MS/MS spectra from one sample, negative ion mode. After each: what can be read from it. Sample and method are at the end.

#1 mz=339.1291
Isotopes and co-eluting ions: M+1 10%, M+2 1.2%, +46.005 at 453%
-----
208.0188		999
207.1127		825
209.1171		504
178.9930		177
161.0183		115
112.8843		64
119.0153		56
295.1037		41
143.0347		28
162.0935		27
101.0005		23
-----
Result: The ion is C13H23O10-. This scan alone may not settle the call. Much of the strong signal is not assigned to this ion. It comes off at 21.8 min. Collision energy 35.

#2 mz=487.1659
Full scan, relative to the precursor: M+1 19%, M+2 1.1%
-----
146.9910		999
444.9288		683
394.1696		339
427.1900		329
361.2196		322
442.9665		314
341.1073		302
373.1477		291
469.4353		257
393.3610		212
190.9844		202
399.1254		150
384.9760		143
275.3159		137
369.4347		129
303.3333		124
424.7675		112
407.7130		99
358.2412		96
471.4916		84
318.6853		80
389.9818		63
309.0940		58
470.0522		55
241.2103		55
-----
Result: Ion formula probably C18H31O15-. This scan alone may not settle the call. Much of the strong signal is not assigned to this ion. It comes off at 21.9 min. Collision energy 35.

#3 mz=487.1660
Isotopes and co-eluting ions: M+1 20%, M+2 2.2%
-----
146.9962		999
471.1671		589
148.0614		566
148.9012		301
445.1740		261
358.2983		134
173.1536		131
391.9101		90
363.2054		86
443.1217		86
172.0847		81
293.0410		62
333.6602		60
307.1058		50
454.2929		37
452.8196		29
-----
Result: Ion formula probably C18H31O15-. This scan alone may not settle the call. Much of the strong signal is not assigned to this ion. It comes off at 21.9 min. Collision energy 35.

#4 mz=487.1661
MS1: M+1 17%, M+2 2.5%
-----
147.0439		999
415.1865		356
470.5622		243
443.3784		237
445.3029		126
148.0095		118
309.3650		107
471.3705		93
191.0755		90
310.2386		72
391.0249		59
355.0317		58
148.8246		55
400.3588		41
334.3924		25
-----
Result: Ion formula probably C18H31O15-. This scan alone may not settle the call. Much of the strong signal is not assigned to this ion. It comes off at 22.0 min. Collision energy 35.

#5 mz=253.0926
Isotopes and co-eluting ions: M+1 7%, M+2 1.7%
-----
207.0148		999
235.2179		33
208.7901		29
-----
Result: Ion formula probably C9H17O8-. This scan alone may not settle the call. Much of the strong signal is not assigned to this ion. It comes off at 22.0 min. Collision energy 35.

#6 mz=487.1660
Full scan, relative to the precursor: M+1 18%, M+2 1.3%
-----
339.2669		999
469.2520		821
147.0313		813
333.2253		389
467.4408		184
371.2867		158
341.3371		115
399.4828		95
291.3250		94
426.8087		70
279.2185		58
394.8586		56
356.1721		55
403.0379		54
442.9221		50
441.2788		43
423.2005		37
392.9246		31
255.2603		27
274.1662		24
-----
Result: Ion formula probably C18H31O15-. This scan alone may not settle the call. Much of the strong signal is not assigned to this ion. It comes off at 22.0 min. Collision energy 35.

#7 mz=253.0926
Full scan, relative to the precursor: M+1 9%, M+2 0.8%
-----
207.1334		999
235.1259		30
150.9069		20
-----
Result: Ion formula probably C9H17O8-. Much of the strong signal is not assigned to this ion. It comes off at 22.0 min. Collision energy 35.

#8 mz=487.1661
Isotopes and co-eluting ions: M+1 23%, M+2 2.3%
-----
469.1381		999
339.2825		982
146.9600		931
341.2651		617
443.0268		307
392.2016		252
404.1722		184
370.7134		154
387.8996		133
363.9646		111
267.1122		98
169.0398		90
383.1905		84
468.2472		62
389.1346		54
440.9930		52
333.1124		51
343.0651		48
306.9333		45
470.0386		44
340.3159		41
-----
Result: Ion formula probably C18H31O15-. This scan alone may not settle the call. Much of the strong signal is not assigned to this ion. It comes off at 22.1 min. Collision energy 35.

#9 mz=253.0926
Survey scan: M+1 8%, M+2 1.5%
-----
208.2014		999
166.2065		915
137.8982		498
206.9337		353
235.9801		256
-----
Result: Ion formula probably C9H17O8-. This scan alone may not settle the call. Much of the strong signal is not assigned to this ion. It comes off at 22.1 min. Collision energy 35.

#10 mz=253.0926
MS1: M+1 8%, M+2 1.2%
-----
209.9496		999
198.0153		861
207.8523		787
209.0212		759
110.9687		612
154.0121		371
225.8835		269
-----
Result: Ion formula probably C9H17O8-. Much of the strong signal is not assigned to this ion. It comes off at 22.1 min. Collision energy 35.

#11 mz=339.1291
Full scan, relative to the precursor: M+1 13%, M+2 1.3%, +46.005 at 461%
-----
207.0296		999 (C10H7O5-)
161.0227		67
-----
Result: Likely formula C13H24O10 ([M-H]-, ion C13H23O10-). Class: Organooxygen compounds. This scan alone may not settle the call. It comes off at 22.2 min. Collision energy 35.

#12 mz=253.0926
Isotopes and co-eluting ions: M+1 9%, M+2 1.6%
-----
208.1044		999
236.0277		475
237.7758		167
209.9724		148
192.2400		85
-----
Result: Ion formula probably C9H17O8-. This scan alone may not settle the call. Much of the strong signal is not assigned to this ion. It comes off at 22.2 min. Collision energy 35.

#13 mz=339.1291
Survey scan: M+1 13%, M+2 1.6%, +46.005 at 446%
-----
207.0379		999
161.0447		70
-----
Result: The ion is C13H23O10-. This scan alone may not settle the call. Much of the strong signal is not assigned to this ion. It comes off at 22.2 min. Collision energy 35.

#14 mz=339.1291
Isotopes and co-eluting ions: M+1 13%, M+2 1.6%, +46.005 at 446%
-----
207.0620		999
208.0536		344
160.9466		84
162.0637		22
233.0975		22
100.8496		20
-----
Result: The ion is C13H23O10-. This scan alone may not settle the call. Much of the strong signal is not assigned to this ion. It comes off at 22.2 min. Collision energy 35.

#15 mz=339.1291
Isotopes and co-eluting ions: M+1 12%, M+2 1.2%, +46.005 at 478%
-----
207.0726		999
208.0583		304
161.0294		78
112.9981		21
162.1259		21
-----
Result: The ion is C13H23O10-. This scan alone may not settle the call. It comes off at 22.2 min. Collision energy 35.

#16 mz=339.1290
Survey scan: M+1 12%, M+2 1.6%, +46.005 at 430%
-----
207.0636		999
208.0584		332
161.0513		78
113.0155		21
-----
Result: The ion is C13H23O10-. This scan alone may not settle the call. Much of the strong signal is not assigned to this ion. It comes off at 22.3 min. Collision energy 35.

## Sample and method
Listed for the study as a whole: Petroselinum crispum, blank sample
Mass spectrometer: LTQ-FT (Thermo Fisher Scientific)
Sample metadata: treatment: cultivation shelf grown, 15N labeled; organism: Petroselinum crispum; tissue: shoot
Dataset: LC-MS analysis of parsley
